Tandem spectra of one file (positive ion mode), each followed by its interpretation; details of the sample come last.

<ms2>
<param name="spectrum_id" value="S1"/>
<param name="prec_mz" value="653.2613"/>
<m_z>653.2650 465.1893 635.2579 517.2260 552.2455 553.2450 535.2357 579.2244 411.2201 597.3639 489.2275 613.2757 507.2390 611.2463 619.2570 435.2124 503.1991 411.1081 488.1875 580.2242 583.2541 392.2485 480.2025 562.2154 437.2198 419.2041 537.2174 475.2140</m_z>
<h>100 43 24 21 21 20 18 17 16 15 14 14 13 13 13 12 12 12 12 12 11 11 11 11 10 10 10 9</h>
<ion>"C36H37N4O8+ (precursor)" "C27H29O7+ (loss of C9H8N4O)" "" "C32H29N4O3+ (loss of C4H8O5)" "" "C32H33N4O5+ (loss of C4H4O3)" "" "C33H31N4O6+ (loss of C3H6O2)" "" "" "" "" "" "" "" "" "" "" "C32H26NO4+ (loss of C4H11N3O4)" "" "C33H35N4O6+ (loss of C3H2O2)" "C30H32+•" "C27H30NO7+ (loss of C9H7N3O)" "C30H32N3O8+ (loss of C6H5N)" "" "C21H29N3O6+•" "C33H31NO6+•" ""</ion>
</ms2>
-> Ion formula probably C36H37N4O8+. Eluted at 8.8 min.
Candidates for C36H36N4O8 [M+H]+, with the chance of each: C=Cc1c(C)c2cc3nc(cc4[nH]c(cc5nc(cc1[nH]2)C(C)=C5CCC(=O)O)c(CC(=O)O)c4CCC(=O)O)C(CCC(=O)O)=C3C (31%) | CCOC(=O)N1C=CC(=C2C(=C3C=CN(C(=O)OCC)C=C3)C(=C3C=CN(C(=O)OCC)C=C3)C2=C2C=CN(C(=O)OCC)C=C2)C=C1 (5%) | not listed (64%)

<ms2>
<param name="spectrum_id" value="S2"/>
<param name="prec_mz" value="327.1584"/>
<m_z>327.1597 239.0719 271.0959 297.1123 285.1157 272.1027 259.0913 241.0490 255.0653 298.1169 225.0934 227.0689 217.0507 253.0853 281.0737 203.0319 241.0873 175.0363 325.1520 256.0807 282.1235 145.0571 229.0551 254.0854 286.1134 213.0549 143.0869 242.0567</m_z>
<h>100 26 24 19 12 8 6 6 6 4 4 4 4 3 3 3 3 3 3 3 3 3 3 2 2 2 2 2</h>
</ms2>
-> The ion is C20H23O4+. This scan alone may not settle the call. Eluted at 8.8 min.

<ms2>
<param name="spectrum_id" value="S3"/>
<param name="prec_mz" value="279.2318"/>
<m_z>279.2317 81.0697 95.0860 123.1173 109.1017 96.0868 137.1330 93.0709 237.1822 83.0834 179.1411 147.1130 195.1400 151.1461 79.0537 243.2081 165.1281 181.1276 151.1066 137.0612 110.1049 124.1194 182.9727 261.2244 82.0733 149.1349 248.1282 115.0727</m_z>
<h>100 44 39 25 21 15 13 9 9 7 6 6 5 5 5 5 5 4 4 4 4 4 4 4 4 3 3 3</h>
<ion>"C18H31O2+ (precursor)" "C6H9+ (loss of C12H22O2)" "C7H11+ (loss of C11H20O2)" "C9H15+ (loss of C9H16O2)" "C8H13+ (loss of C10H18O2)" "" "C10H17+ (loss of C8H14O2)" "C7H9+ (loss of C11H22O2)" "" "" "" "" "" "" "C6H7+" "" "C11H17O+ (loss of C7H14O)" "" "" "" "" "" "" "" "" "" "" ""</ion>
</ms2>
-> Likely formula C18H30O2 ([M+H]+, ion C18H31O2+). This scan alone may not settle the call. Eluted at 8.8 min.

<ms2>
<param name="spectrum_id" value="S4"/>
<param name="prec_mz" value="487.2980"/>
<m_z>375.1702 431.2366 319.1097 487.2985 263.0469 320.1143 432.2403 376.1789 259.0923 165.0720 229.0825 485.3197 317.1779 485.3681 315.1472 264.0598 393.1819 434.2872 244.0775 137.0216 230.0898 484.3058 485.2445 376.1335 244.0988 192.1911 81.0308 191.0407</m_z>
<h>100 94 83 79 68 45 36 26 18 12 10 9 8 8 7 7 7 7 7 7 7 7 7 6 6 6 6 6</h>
<ion>"C21H28O4P+ (loss of C8H16)" "C25H36O4P+ (loss of C4H8)" "C17H20O4P+ (loss of C12H24)" "C29H44O4P+ (precursor)" "C13H12O4P+" "" "" "C21H29O4P+•" "" "" "" "" "" "" "" "" "" "" "" "" "" "" "" "" "" "" "" ""</ion>
</ms2>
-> [M+H]+ of C29H43O4P; best candidate, uncertain: CC(C)(C)c1cc2c(c(C(C)(C)C)c1)OP(=O)(O)Oc1c(cc(C(C)(C)C)cc1C(C)(C)C)C2. Eluted at 8.8 min.
Candidates for C29H43O4P [M+H]+, with the chance of each: CC(C)(C)c1cc2c(c(C(C)(C)C)c1)OP(=O)(O)Oc1c(cc(C(C)(C)C)cc1C(C)(C)C)C2 (53%) | COP1(=O)Oc2c(cc(C(C)(C)C)cc2C(C)(C)C)-c2cc(C(C)(C)C)cc(C(C)(C)C)c2O1 (3%) | CC(C)(C)c1cc(C(C)(C)C)c2cc1Cc1cc(c(C(C)(C)C)cc1C(C)(C)C)OP(=O)(O)O2 (3%) | not listed (41%)

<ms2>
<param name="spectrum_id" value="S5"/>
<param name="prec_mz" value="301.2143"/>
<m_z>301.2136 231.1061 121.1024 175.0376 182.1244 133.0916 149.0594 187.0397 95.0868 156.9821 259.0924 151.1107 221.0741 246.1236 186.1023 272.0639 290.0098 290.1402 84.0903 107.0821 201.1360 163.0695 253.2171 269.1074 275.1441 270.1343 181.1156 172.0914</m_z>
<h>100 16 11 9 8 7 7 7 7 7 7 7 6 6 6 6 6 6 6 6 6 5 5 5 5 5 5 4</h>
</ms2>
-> The ion is C18H30NaO2+. This ion alone may not settle the call. Eluted at 8.9 min.

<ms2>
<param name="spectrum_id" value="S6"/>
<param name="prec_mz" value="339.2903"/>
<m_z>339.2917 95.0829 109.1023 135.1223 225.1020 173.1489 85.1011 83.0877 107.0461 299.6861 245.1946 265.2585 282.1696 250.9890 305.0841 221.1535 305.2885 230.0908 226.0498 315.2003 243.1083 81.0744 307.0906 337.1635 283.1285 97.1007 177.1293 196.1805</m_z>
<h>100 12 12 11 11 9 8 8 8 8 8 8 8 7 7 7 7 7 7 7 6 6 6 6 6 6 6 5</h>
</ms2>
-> The ion is C21H39O3+. This scan alone may not settle the call. Eluted at 8.9 min.

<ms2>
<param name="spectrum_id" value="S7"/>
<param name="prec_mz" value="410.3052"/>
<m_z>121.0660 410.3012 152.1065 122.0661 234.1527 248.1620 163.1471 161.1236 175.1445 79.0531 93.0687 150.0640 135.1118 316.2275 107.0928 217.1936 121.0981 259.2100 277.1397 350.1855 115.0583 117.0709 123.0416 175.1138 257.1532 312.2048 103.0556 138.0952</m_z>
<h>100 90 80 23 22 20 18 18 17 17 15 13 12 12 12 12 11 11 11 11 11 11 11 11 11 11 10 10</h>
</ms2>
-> No confident formula. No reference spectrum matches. Eluted at 8.9 min.

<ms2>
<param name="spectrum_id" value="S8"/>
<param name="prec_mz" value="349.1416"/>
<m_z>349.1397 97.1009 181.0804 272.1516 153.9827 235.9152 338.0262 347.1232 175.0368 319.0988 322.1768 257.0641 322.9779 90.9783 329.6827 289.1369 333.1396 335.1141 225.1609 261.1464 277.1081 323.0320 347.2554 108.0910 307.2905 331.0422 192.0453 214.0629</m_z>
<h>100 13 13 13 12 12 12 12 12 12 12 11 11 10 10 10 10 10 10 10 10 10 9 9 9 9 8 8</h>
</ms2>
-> The ion is C20H22NaO4+. This ion alone may not settle the call. Eluted at 8.9 min.

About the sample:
Organism: Citrus sinensis
Instrument: maXis 4G
Preparation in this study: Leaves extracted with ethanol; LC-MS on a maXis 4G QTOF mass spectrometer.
Material: leaf
Extract: ethanol
Method: maXis 4G LC-MS
Title: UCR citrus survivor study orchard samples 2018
